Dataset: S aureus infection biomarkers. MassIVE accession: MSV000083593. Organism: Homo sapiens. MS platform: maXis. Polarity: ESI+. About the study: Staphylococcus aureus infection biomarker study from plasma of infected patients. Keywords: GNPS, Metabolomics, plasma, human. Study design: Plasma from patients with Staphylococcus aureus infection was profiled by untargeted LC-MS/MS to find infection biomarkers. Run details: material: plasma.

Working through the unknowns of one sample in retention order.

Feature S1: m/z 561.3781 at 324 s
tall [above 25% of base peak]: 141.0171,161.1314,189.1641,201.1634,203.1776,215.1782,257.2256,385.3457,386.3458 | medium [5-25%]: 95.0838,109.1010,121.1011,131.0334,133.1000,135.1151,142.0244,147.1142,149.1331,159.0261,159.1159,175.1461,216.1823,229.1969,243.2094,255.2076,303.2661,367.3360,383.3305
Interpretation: Ion formula probably C33H53O7+. Confidence 0.53.
Peak formulas, by exact mass: 385.3457 C27H45O+ loss of C6H8O6; 383.3305 C27H43O+ loss of C6H10O6; 367.3360 C27H43+ loss of C6H10O7; 303.2661 C21H35O+; 257.2256 C19H29+; 255.2076 C19H27+; 243.2094 C18H27+; 215.1782 C16H23+; 203.1776 C15H23+; 201.1634 C15H21+; 189.1641 C14H21+; 175.1461 C13H19+; 161.1314 C12H17+; 159.1159 C12H15+; 141.0171 C6H5O4+; 135.1151 C10H15+; 133.1000 C10H13+; 131.0334 C5H7O4+; 121.1011 C9H13+; 109.1010 C8H13+; 95.0838 C7H11+

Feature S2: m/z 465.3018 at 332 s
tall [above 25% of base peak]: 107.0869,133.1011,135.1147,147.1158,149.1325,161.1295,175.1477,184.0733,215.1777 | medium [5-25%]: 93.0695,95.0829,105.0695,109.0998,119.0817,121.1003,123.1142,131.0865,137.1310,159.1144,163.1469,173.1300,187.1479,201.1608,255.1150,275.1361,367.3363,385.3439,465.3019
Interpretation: Losses from the precursor: SO3 to 385.3439. Low-mass fragments fit 149.1325 C11H17+, 147.1158 C11H15+, 133.1011 C10H13+, 121.1003 C9H13+, 105.0695 C8H9+, 93.0695 C7H9+.

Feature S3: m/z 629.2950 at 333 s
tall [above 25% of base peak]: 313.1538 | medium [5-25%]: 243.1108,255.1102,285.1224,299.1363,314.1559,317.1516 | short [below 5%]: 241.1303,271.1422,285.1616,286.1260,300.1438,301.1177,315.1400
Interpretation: Ion formula probably C35H41N4O7+. Confidence 0.69.
Peak formulas, by exact mass: 317.1516 C22H21O2+; 313.1538 C18H21N2O3+; 299.1363 C17H19N2O3+; 285.1224 C16H17N2O3+; 255.1102 C15H15N2O2+; 243.1108 C14H15N2O2+

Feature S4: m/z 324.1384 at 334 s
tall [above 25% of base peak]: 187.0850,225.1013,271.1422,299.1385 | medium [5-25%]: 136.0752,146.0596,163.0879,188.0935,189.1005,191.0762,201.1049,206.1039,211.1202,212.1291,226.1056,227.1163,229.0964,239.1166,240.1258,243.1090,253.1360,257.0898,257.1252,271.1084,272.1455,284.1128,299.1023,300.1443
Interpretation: Likely calcium adduct ion: CaC16H27NOCl+. Confidence 0.65.

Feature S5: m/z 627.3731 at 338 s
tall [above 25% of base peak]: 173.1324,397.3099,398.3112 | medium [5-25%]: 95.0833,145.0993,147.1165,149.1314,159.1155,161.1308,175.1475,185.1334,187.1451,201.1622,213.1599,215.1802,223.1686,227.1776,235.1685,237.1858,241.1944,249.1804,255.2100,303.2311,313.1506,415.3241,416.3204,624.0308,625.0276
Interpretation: Ion formula probably C33H55O11+. Confidence 0.55.
Peak formulas, by exact mass: 397.3099 C27H41O2+; 303.2311 C20H31O2+; 255.2100 C19H27+; 241.1944 C18H25+; 235.1685 C15H23O2+; 227.1776 C17H23+; 223.1686 C14H23O2+; 201.1622 C15H21+; 175.1475 C13H19+; 173.1324 C13H17+; 161.1308 C12H17+; 159.1155 C12H15+; 149.1314 C11H17+; 147.1165 C11H15+; 145.0993 C11H13+

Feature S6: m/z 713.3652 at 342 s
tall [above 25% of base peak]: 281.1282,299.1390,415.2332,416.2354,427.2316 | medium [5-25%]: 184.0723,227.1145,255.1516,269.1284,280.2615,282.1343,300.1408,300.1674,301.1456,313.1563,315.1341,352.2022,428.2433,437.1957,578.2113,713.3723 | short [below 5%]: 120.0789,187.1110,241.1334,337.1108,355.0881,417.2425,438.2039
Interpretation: Ion formula probably C39H49N6O7+. Confidence 0.54.
Peak formulas, by exact mass: 438.2039 C29H28NO3+; 355.0881 C18H15N2O6+; 337.1108 C14H17N4O6+; 313.1563 C23H21O+; 281.1282 C17H17N2O2+; 280.2615 C18H34NO+; 269.1284 C16H17N2O2+; 241.1334 C15H17N2O+; 187.1110 C13H15O+; 120.0789 C8H10N+

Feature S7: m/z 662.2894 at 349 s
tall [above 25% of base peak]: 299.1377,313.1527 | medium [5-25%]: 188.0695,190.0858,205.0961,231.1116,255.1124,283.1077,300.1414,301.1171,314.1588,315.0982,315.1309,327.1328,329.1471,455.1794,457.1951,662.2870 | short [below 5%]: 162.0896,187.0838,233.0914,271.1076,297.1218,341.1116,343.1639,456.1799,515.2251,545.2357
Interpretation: Tentative formulas, best first: C30H49NO13P+ 0.09.

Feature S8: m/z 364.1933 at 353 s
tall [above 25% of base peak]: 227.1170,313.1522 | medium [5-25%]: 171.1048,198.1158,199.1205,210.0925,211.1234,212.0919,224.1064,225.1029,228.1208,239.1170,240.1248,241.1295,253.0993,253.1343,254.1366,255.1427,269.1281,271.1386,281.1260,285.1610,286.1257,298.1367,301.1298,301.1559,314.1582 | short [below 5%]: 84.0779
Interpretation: Likely metal adduct ion. Confidence 0.51.

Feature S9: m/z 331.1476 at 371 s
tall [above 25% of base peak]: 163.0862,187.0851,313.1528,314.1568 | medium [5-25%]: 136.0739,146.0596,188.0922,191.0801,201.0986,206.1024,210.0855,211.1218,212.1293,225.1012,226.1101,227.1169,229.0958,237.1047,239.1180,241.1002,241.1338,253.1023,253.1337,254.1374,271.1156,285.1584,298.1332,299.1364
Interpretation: Likely calcium adduct ion: CaC14H29NO3S+. Confidence 0.57.

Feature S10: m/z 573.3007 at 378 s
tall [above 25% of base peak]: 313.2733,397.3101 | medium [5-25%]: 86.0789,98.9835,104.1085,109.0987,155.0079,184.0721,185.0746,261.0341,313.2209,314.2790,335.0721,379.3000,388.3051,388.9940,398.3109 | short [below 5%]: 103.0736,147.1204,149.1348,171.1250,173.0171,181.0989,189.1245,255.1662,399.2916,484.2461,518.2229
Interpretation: A weak lead: LPI 16:0, C25H49O12P, [M+H]+. Confidence 0.66.
Peak formulas, by exact mass: 379.3000 C20H43O6+ loss of C5H7O6P; 335.0721 C9H20O11P+; 313.2733 C19H37O3+; 103.0736 C5H11O2+; 98.9835 H4O4P+

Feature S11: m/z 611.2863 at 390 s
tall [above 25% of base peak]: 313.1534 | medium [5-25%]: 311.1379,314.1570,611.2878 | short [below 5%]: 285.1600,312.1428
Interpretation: Ion formula probably C35H39N4O6+. Confidence 0.74.
Peak formulas, by exact mass: 611.2878 C35H39N4O6+ precursor; 313.1534 C18H21N2O3+; 311.1379 C18H19N2O3+

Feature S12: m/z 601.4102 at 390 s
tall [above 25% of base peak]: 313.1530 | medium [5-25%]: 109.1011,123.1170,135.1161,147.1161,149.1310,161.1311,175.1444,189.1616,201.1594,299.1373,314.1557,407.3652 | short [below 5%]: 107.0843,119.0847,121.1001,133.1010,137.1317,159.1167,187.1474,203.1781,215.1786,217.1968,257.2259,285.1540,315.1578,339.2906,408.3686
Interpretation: Low-mass fragments fit 147.1161 C11H15+, 135.1161 C10H15+, 123.1170 C9H15+, 109.1011 C8H13+.

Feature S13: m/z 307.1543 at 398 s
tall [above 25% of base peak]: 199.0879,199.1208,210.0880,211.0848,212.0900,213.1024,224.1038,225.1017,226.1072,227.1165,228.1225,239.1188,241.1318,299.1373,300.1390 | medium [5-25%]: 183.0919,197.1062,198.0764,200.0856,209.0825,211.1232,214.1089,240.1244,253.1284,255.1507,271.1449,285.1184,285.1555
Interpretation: Likely metal adduct ion. Confidence 0.74.

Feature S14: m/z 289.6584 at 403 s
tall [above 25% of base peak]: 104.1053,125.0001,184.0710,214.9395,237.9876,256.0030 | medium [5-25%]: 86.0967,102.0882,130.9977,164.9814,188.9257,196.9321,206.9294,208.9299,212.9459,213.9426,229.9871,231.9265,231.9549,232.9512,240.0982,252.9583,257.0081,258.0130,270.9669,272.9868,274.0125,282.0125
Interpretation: Low-mass fragments fit 86.0967 C5H12N+.

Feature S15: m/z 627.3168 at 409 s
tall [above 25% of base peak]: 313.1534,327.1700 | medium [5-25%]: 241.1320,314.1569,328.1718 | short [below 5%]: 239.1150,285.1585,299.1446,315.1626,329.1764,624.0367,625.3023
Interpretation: Ion C36H43N4O6+, likely [M+H]+ of C36H42N4O6; structure open. Confidence 0.83.
Peak formulas, by exact mass: 313.1534 C18H21N2O3+; 241.1320 C15H17N2O+

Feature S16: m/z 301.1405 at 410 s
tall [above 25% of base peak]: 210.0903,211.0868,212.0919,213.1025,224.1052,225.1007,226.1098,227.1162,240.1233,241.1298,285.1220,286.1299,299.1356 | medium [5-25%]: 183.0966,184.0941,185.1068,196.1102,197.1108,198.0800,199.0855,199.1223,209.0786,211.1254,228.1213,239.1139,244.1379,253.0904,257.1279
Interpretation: Likely metal adduct ion. Confidence 0.62.

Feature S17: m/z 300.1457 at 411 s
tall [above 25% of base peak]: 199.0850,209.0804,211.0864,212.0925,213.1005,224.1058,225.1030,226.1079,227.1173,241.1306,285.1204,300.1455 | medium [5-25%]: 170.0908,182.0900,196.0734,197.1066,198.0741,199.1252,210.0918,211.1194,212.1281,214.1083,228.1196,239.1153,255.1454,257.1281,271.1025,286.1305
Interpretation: Losses from the precursor: C3H9NO2 to 209.0804. Tentative formulas, best first: C14H23ClN3O2+ 0.27.

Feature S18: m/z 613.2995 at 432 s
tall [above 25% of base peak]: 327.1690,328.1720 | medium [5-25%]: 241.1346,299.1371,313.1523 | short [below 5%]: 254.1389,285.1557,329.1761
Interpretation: Ion formula probably C35H41N4O6+. Confidence 0.83.
Peak formulas, by exact mass: 327.1690 C19H23N2O3+; 313.1523 C18H21N2O3+; 299.1371 C17H19N2O3+

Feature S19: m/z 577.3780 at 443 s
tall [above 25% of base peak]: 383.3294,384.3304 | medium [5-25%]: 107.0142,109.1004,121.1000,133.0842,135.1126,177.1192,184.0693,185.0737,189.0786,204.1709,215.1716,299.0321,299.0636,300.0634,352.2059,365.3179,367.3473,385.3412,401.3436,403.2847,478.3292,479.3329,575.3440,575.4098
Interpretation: Losses from the precursor: C6H8O6 to 401.3436. Low-mass fragments fit 109.1004 C8H13+.
